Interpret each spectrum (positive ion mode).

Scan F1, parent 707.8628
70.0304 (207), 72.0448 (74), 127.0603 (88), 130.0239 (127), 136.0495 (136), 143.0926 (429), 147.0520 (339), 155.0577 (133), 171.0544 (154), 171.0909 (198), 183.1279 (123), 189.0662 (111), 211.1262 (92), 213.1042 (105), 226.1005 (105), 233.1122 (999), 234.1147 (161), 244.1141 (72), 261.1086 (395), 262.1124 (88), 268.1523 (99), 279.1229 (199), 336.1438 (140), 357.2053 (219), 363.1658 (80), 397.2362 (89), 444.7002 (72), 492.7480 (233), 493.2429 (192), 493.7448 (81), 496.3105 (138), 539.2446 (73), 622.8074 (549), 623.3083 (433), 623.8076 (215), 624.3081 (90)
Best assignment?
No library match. Formula: undetermined. Fragments with one fitting formula: 143.0926 C5H11N4O+, 72.0448 C3H6NO+. It comes off at 170 s.

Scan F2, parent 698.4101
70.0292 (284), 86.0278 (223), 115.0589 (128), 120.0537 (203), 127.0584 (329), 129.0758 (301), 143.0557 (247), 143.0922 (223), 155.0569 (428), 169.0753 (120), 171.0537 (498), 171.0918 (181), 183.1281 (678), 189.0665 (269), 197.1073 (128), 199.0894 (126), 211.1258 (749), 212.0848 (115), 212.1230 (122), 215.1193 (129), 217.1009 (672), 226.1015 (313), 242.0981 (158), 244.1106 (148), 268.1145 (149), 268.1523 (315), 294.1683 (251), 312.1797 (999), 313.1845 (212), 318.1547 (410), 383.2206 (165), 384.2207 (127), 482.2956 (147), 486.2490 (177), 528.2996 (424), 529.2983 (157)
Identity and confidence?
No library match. Formula: undetermined. Fragments with one fitting formula: 171.0918 C11H11N2+, 143.0922 C5H11N4O+, 70.0292 C3H4NO+. It comes off at 162 s.

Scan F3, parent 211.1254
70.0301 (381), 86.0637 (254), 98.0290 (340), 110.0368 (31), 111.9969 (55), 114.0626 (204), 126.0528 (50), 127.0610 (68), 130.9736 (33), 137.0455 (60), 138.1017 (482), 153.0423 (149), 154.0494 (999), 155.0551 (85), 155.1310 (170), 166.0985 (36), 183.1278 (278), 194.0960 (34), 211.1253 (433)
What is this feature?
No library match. Formula: undetermined. It comes off at 157 s.

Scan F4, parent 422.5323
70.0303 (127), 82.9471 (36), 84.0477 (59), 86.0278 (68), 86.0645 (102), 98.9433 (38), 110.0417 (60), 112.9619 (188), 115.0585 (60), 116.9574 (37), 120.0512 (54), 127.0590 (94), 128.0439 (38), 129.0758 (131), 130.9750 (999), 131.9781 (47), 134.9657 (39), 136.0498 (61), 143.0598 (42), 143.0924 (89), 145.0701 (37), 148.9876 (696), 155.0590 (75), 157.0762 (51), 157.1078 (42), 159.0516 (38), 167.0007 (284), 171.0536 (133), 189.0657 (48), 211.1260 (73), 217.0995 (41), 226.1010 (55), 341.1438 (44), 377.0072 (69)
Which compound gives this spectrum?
Likely inorganic or metal-containing ion. It comes off at 150 s.

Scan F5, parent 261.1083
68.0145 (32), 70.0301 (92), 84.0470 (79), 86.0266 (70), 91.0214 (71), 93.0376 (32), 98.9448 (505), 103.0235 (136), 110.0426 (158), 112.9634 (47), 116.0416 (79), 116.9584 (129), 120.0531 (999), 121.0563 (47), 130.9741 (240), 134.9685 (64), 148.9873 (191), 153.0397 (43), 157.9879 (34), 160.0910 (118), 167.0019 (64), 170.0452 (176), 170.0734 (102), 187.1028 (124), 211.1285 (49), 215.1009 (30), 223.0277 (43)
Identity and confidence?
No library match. Formula: undetermined. Neutral losses: C3H9NO2 to 170.0452. Fragments with one fitting formula: 170.0452 C7H8NO4+. It comes off at 148 s.

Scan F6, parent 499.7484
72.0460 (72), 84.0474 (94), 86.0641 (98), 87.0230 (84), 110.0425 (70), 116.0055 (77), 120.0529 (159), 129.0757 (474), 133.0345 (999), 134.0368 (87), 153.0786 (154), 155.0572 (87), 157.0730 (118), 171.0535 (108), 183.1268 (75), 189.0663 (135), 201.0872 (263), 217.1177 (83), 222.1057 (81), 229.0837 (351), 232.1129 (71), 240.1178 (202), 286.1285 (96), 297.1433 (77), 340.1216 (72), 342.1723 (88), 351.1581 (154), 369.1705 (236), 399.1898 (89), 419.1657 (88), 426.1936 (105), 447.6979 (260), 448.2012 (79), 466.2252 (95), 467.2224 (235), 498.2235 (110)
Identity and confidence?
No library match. Formula: undetermined. It comes off at 169 s.

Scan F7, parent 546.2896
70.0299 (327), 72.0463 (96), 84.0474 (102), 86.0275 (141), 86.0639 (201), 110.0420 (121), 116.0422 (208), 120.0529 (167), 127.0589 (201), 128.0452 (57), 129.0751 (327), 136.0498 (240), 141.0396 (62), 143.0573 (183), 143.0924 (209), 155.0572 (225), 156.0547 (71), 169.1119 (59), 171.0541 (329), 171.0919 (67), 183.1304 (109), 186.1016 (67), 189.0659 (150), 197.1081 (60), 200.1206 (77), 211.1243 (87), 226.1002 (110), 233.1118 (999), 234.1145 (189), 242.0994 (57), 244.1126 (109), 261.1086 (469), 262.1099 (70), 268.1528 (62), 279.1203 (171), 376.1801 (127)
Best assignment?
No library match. Formula: undetermined. Fragments with one fitting formula: 171.0919 C11H11N2+, 143.0924 C5H11N4O+. It comes off at 164 s.

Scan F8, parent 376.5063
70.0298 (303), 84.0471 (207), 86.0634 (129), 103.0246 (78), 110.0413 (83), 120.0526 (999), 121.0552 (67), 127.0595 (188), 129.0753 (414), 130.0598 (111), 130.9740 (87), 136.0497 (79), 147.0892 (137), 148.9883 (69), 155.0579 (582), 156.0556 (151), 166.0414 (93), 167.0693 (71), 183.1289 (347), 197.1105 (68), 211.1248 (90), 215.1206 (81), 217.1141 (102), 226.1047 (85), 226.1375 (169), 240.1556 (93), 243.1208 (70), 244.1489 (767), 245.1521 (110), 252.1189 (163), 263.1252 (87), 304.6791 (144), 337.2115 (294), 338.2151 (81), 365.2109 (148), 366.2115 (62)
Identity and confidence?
Likely inorganic or metal-containing ion. This scan alone may not settle the call. It comes off at 167 s.

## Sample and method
Organism listed for the study: Skin microbe isolates
MS platform: impact HD
Study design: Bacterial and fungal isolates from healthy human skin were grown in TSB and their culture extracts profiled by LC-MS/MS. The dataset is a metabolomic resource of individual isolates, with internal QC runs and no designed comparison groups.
This injection: medium: TSB; material: culture extract of skin isolate; setting: human skin isolate; extract: SPE HLB, 100% MeOH elution
Dataset: Human Skin Microbiome Isolates
